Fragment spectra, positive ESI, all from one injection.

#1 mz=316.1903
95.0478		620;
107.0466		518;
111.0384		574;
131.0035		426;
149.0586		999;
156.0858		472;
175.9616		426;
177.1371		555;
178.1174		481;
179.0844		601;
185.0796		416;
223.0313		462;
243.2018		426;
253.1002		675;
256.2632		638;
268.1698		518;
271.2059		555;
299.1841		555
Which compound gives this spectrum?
Tentative composition C19H26NO3+. Much of the strong signal is not assigned to this ion. It comes off at 4.7 min.

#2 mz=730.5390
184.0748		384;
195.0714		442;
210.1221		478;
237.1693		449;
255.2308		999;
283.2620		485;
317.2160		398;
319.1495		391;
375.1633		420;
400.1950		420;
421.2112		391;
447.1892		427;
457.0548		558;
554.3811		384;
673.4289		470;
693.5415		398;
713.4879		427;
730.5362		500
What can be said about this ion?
A weak lead: PC 32:2, C40H76NO8P, [M+H]+. It comes off at 7.1 min.

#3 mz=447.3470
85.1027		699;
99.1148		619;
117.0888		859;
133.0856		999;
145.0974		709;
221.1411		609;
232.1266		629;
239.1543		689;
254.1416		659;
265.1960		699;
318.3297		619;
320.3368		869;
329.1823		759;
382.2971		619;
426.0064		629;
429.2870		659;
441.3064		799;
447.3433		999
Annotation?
Tentative composition C28H47O4+. Much of the strong signal is not assigned to this ion. It comes off at 8.0 min.

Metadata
Sample origin: Homo sapiens
Acquired on: maXis
This injection: treatment: personal products resumed; material: skin swab, Foot; time: week 9; method: C18 positive ESI, maXis Q-TOF; clinical group: healthy
Project: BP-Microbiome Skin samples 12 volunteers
